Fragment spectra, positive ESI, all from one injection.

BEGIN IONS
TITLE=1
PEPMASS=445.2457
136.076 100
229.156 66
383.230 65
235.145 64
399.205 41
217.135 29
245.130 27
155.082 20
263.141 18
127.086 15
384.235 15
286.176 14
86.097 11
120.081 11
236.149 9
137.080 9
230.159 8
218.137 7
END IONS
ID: Candidate ion formulas, none certain: C23H33N4O5+ (86% of fragment height). Neutral losses: C2H6O to 399.205. By mass alone: 120.081 C8H10N+, 86.097 C5H12N+. RT 170 s.

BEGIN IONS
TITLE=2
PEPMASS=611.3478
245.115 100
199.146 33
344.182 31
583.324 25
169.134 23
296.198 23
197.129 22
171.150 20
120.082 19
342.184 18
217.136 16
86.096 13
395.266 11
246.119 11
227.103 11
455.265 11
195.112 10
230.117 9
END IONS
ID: By mass alone: 120.082 C8H10N+, 86.096 C5H12N+. Possible markers: 120.082 (phenylalanine immonium). RT 172 s.

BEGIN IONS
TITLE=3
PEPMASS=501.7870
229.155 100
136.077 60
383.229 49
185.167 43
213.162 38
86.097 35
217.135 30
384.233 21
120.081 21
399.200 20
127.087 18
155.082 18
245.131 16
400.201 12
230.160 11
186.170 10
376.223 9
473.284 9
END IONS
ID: By mass alone: 136.077 C8H10NO+, 127.087 C6H11N2O+, 120.081 C8H10N+, 86.097 C5H12N+. Possible markers: 136.077 (tyrosine immonium), 120.081 (phenylalanine immonium), 86.097 (leucine or isoleucine immonium). RT 174 s.

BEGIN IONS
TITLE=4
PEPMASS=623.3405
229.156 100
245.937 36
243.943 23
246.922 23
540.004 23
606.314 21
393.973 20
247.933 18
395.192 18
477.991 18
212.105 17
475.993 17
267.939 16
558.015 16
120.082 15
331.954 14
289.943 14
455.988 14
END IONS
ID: C29H47N6O9+; most likely C29H46N6O9 as [M+H]+. No structure assigned. RT 174 s.

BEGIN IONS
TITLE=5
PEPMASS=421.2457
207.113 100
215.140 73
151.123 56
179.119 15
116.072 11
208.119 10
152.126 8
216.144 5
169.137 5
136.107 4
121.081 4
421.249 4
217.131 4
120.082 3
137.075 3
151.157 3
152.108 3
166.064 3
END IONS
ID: C21H33N4O5+; most likely C21H32N4O5 as [M+H]+. No structure assigned. Class: Carboxylic acids and derivatives. RT 177 s.
Peak assignments: m/z 116.072 C5H10NO2+ | m/z 151.123 C9H15N2+ | m/z 179.119 C10H15N2O+ | m/z 207.113 C11H15N2O2+ | m/z 215.140 C10H19N2O3+ | m/z 421.249 C21H33N4O5+ (precursor)

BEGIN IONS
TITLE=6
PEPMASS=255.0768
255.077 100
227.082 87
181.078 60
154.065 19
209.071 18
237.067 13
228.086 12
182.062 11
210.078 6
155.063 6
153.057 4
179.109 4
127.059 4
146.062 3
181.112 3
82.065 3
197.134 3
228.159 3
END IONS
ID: C14H11N2O3+; most likely C14H10N2O3 as [M+H]+. No structure assigned. This scan alone may not settle the call. RT 190 s.
Candidates for C14H10N2O3 [M+H]+, with the chance of each: O=C(O)c1cc2c([nH]c3ccccc32)c(C=CO)n1 (in silico) (0.06) | 9H-Pyrido(3,4-b)indole-3-carboxylic acid, 1-acetyl-, CC(=O)c1nc(C(=O)O)cc2c1[nH]c1ccccc12 (0.05) | 5-methyl-4-oxo-1H-1,10-phenanthroline-2-carboxylic acid, Cc1cc2cccnc2c2[nH]c(C(=O)O)cc(=O)c12 (0.03) | none of these (0.86)
Peak assignments: m/z 154.065 C11H8N+ loss of C3H3NO3 | m/z 209.071 C13H9N2O+ loss of CH2O2 | m/z 227.082 C13H11N2O2+ loss of CO | m/z 237.067 C14H9N2O2+ loss of H2O | m/z 255.077 C14H11N2O3+ (precursor)

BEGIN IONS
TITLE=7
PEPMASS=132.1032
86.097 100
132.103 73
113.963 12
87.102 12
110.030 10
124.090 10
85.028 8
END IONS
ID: [M+H]+ of C6H13NO2; a weak lead is Leucine, CC(C)CC(N)C(=O)O or something close to it. Class: Carboxylic acids and derivatives. RT 191 s.
Candidates for C6H13NO2 [M+H]+, with the chance of each: Leucine, CC(C)CC(N)C(=O)O (0.61) | Isoleucine, CCC(C)C(N)C(=O)O (0.07) | none of these (0.32)
Peak assignments: m/z 86.097 C5H12N+ loss of CH2O2 | m/z 132.103 C6H14NO2+ (precursor)

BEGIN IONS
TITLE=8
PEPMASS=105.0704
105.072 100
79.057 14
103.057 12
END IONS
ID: Ion formula C8H9+; adduct and structure open. This scan alone may not settle the call. RT 191 s.

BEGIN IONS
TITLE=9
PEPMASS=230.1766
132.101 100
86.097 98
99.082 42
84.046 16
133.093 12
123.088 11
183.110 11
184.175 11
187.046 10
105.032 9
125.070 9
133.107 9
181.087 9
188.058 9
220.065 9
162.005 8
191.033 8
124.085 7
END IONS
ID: C12H24NO3+; most likely C12H23NO3 as [M+H]+. No structure assigned. Class: Carboxylic acids and derivatives. This scan alone may not settle the call. RT 194 s.
Peak assignments: m/z 84.046 C4H6NO+ loss of C8H18O2 | m/z 86.097 C5H12N+ loss of C7H12O3 | m/z 99.082 C6H11O+ loss of C6H13NO2

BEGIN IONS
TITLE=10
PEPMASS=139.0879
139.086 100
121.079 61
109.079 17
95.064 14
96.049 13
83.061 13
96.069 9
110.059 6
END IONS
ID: Ion formula C7H11N2O+; adduct and structure open. This scan alone may not settle the call. RT 196 s.

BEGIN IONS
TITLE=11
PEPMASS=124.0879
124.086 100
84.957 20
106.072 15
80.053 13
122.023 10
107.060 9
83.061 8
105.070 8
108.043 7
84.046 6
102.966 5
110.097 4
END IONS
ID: Ion formula probably C6H10N3+. This scan alone may not settle the call. RT 197 s.

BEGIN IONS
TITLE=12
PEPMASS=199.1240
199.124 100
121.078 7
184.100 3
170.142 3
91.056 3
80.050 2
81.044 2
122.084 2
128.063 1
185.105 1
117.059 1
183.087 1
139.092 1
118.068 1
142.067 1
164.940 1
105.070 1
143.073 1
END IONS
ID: Ion formula C13H15N2+; adduct and structure open. This scan alone may not settle the call. RT 199 s.

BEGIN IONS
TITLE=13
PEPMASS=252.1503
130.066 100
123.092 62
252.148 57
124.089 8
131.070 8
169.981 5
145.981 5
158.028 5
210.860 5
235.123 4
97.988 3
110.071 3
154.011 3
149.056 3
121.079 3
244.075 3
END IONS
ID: Candidate ion formulas, none certain: C16H18N3+ (48% of fragment height). If right, neutral C16H17N3, [M+H]+. Under C16H18N3+: main product ions: 130.066 C9H8N+, 123.092 C7H11N2+. RT 204 s.

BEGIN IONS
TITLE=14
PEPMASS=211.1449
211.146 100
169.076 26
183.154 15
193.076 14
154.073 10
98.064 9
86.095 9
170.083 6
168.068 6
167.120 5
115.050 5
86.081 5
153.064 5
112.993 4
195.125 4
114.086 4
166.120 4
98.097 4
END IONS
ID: Ion formula probably C11H19N2O2+. RT 206 s.

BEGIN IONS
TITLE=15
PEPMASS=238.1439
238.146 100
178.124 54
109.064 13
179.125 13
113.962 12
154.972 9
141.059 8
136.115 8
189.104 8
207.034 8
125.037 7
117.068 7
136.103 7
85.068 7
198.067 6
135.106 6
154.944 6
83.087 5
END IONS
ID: Ion formula probably C13H20NO3+. RT 206 s.

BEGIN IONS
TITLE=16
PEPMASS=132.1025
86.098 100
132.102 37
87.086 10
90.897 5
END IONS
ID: Ion formula C6H14NO2+; adduct and structure open. This scan alone may not settle the call. RT 224 s.

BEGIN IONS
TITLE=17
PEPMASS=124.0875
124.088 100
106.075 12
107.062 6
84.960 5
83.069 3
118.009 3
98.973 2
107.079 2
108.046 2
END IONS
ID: C6H10N3+; most likely C6H9N3 as [M+H]+. No structure assigned. RT 230 s.

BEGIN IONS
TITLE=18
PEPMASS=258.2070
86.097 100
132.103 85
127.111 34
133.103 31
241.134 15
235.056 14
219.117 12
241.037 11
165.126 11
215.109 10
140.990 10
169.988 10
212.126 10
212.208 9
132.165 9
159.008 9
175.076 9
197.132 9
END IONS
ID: C14H28NO3+; most likely C14H27NO3 as [M+H]+. No structure assigned. Class: Carboxylic acids and derivatives. RT 230 s.
Candidates for C14H27NO3 [M+H]+, with the chance of each: Leu-C8:0, CCCCCCCC(=O)NC(CC(C)C)C(=O)O (0.15) | 2-(octanoylamino)hexanoic acid, CCCCCCCC(=O)NC(CCCC)C(=O)O (0.06) | none of these (0.79)
Peak assignments: m/z 86.097 C5H12N+ loss of C9H16O3 | m/z 127.111 C8H15O+ loss of C6H13NO2 | m/z 132.103 C6H14NO2+ loss of C8H14O | m/z 133.103 C10H13+ loss of C4H15NO3

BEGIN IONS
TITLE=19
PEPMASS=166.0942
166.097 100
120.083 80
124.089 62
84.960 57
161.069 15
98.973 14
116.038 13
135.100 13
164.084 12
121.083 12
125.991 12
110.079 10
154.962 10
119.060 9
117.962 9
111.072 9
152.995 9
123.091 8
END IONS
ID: No annotation. RT 264 s.

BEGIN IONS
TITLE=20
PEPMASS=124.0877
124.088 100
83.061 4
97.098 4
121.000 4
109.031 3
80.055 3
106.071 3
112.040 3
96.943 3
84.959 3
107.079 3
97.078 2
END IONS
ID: Ion formula C6H10N3+; adduct and structure open. This scan alone may not settle the call. RT 277 s.

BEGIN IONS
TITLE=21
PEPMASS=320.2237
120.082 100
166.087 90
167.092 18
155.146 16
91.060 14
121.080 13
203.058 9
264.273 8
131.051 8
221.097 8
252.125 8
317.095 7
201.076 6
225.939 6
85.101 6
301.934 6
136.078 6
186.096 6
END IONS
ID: C19H30NO3+; most likely C19H29NO3 as [M+H]+. No structure assigned. This scan alone may not settle the call. RT 277 s.
Candidates for C19H29NO3 [M+H]+, with the chance of each: Phe-C10:0, CCCCCCCCCC(=O)NC(Cc1ccccc1)C(=O)O (0.11) | none of these (0.89)
Peak assignments: m/z 85.101 C6H13+ | m/z 120.082 C8H10N+ | m/z 166.087 C9H12NO2+ loss of C10H18O

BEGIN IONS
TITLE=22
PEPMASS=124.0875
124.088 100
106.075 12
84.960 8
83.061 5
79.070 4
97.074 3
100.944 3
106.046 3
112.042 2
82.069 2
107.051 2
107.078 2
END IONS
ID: Ion formula probably C6H10N3+. RT 304 s.

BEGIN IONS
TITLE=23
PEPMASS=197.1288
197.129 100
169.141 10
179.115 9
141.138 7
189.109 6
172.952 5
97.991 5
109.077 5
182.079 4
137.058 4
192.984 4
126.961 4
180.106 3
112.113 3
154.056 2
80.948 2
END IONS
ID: C10H17N2O2+; most likely C10H16N2O2 as [M+H]+. No structure assigned. RT 311 s.

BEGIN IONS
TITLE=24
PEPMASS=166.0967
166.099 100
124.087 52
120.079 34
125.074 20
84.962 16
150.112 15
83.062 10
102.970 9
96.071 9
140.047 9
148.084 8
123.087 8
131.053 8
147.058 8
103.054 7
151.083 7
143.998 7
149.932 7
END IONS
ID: Ion formula probably C8H12N3O+. This scan alone may not settle the call. RT 329 s.

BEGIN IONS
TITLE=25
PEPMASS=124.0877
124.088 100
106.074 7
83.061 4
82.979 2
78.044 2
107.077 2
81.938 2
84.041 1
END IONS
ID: Ion formula C6H10N3+; adduct and structure open. This scan alone may not settle the call. RT 333 s.

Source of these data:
Organism: Escherichia coli
Acquired on: maXis 4G
Study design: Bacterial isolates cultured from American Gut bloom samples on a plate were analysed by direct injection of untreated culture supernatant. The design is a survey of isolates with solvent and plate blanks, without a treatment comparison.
Preparation in this study: Direct injection of untreated culture supernatant (no SPE) on a maXis 4G QTOF mass spectrometer.
Sample: method: direct injection, maXis 4G; extract: untreated, no SPE; material: culture supernatant; setting: American Gut bloom isolates
Project: AMG Bloom Attack untreated supernatant
Keywords: bloom, bacteria, cultures
